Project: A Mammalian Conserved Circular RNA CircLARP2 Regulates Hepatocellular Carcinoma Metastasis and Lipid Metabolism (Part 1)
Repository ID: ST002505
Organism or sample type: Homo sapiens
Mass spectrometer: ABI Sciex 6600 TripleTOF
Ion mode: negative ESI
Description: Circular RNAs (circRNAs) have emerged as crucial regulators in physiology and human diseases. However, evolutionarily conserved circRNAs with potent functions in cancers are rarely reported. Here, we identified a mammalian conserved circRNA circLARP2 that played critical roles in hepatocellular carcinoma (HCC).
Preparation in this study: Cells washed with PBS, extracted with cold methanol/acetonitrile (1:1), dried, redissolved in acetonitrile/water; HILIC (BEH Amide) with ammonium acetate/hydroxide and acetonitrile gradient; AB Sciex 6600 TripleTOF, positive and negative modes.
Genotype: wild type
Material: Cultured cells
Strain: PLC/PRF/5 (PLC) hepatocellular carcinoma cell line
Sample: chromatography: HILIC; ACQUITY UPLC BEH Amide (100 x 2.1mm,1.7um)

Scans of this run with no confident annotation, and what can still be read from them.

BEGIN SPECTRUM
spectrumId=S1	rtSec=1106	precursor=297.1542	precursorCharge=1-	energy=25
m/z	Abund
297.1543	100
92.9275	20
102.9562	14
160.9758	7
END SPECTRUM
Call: Likely inorganic or metal-containing ion. Estimated probability 0.80.

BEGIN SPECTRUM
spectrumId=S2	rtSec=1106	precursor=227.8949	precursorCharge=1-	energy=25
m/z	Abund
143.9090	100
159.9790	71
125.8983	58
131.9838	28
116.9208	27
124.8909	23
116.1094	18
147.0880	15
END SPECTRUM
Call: Likely inorganic or metal-containing ion. Estimated probability 0.80.

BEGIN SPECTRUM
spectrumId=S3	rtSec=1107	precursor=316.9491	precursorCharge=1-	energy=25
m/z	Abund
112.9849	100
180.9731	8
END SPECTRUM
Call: Reads as salt cluster ion (C5HO6F6Na2-). Estimated probability 0.95.

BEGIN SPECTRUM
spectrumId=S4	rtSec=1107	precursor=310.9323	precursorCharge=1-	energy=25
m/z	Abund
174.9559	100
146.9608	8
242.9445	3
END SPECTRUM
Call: Likely inorganic or metal-containing ion. Estimated probability 0.80. The spectrum may be mixed.

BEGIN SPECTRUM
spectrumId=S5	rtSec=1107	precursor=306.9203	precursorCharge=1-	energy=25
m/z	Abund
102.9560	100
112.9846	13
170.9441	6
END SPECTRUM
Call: Likely inorganic or metal-containing ion. Estimated probability 0.80.

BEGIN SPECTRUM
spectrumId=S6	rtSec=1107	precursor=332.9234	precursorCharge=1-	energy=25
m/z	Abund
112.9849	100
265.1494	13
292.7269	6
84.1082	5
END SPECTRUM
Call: Likely inorganic or metal-containing ion. Estimated probability 0.65.

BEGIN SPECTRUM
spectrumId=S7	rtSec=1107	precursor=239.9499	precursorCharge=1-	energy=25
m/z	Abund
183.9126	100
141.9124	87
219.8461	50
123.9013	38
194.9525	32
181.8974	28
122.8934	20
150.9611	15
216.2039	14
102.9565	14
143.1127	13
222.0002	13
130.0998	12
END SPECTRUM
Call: Likely inorganic or metal-containing ion. Estimated probability 0.80.

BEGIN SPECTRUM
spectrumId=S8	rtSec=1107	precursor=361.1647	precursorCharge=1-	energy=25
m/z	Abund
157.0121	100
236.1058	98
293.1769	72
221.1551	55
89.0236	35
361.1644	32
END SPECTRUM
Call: Ion C18H26NaO6-, likely [M-H+HCOONa]- of C17H26O4; structure open. This ion alone may not settle the call. Estimated probability 0.90.
Peak formulas, by exact mass: 157.0121 = C4H6NaO5- | 221.1551 = C14H21O2- | 236.1058 = C13H16O4-• | 293.1769 = C17H25O4- (loss of CHNaO2) | 361.1644 = precursor

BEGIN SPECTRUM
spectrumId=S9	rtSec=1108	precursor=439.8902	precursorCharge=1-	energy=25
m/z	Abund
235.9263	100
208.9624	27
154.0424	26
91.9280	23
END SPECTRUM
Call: Likely inorganic or metal-containing ion. Estimated probability 0.65.

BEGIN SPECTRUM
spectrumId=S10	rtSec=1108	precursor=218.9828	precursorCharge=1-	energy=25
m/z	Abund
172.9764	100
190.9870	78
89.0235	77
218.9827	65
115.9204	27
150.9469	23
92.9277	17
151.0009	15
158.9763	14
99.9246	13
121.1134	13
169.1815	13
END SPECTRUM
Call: Likely inorganic or metal-containing ion. Estimated probability 0.80.

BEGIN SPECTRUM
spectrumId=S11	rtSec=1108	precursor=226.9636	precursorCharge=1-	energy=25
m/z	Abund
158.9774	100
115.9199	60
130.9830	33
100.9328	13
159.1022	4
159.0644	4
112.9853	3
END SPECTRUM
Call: Likely inorganic or metal-containing ion. Estimated probability 0.80. The spectrum may be mixed.

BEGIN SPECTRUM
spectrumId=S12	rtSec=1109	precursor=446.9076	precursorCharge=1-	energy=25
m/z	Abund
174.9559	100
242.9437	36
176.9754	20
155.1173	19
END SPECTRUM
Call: Likely inorganic or metal-containing ion. Estimated probability 0.65.

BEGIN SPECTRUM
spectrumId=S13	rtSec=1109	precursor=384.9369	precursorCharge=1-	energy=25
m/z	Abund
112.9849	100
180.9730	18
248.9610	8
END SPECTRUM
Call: Reads as salt cluster ion (C6O6F9Na2-). Estimated probability 0.96.

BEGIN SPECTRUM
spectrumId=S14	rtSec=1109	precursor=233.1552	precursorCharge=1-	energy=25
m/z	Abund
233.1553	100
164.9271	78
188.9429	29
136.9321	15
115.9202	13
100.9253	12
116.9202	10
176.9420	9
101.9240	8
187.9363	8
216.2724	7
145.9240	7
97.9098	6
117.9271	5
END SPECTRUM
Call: Likely inorganic or metal-containing ion. Estimated probability 0.80. The spectrum may be mixed.

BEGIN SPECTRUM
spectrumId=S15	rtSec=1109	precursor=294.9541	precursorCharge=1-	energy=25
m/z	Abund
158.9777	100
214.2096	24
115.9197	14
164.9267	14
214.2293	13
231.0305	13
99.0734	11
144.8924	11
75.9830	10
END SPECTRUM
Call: Likely inorganic or metal-containing ion. Estimated probability 0.80.

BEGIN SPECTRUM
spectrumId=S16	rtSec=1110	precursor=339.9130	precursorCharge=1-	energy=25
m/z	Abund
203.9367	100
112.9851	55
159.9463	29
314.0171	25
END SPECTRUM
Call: Likely inorganic or metal-containing ion. Estimated probability 0.80.

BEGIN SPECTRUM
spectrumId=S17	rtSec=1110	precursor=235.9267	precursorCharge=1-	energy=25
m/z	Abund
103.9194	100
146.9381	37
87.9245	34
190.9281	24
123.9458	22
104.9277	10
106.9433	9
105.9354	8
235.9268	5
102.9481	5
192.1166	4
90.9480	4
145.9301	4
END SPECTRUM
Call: Likely inorganic or metal-containing ion. Estimated probability 0.80.

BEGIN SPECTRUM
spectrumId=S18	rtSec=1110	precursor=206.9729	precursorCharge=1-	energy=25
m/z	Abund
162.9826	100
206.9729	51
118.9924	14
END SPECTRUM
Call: Likely inorganic or metal-containing ion. Estimated probability 0.80.

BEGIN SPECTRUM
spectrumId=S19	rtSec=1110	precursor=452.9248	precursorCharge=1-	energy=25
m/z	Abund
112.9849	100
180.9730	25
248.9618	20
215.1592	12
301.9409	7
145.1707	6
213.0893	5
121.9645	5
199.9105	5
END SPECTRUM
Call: Likely inorganic or metal-containing ion. Estimated probability 0.80.

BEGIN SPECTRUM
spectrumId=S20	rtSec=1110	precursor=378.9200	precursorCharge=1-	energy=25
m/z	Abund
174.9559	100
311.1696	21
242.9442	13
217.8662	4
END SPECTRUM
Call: Likely inorganic or metal-containing ion. This scan alone may not settle the call. Estimated probability 0.78.

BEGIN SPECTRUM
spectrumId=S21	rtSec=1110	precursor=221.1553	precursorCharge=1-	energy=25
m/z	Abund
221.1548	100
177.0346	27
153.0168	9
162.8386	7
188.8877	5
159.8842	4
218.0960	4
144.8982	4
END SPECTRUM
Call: The ion is C14H21O2-. Possibly formed in the source. The spectrum may be mixed.

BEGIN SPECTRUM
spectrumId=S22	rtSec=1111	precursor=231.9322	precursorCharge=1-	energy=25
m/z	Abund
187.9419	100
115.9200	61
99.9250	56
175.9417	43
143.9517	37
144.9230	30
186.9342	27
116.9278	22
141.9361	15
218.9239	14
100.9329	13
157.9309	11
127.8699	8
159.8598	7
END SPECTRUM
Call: Likely inorganic or metal-containing ion. Estimated probability 0.80.

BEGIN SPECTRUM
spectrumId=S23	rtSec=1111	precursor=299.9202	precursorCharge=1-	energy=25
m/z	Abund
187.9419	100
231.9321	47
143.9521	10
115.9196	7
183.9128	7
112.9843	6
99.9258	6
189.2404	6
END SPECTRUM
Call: Likely inorganic or metal-containing ion. Estimated probability 0.80.

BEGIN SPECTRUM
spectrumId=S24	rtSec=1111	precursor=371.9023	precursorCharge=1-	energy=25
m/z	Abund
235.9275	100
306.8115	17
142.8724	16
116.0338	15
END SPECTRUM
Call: Likely inorganic or metal-containing ion. Estimated probability 0.65.

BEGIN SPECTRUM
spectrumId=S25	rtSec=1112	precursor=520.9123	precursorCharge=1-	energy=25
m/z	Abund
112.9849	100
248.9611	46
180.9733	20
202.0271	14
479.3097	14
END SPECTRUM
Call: Likely inorganic or metal-containing ion. Estimated probability 0.80.

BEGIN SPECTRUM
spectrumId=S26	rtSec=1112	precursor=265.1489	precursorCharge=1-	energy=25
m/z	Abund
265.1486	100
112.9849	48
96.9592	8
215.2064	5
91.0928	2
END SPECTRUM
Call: Likely inorganic or metal-containing ion. This scan alone may not settle the call. Estimated probability 0.78.

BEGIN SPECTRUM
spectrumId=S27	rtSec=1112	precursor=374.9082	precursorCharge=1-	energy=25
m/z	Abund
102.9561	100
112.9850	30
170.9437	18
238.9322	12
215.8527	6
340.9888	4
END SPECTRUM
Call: Reads as salt cluster ion (C5H5O10ClNa5-). Estimated probability 0.97.

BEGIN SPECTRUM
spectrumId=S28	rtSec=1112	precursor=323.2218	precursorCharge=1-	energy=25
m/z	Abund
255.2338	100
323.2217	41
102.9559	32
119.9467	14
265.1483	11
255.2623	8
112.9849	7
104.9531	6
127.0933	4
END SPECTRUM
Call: Tentatively Palmitic acid, CCCCCCCCCCCCCCCC(=O)O or a related isomer (C16H32O2, [M-H+HCOONa]-). This ion alone may not settle the call. Estimated probability 0.62.
Peak formulas, by exact mass: 255.2338 = C16H31O2- (loss of CHNaO2) | 323.2217 = precursor

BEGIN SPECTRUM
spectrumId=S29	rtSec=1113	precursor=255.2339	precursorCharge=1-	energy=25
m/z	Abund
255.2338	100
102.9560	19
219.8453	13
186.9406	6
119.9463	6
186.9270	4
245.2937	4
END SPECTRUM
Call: The ion is C16H31O2-.
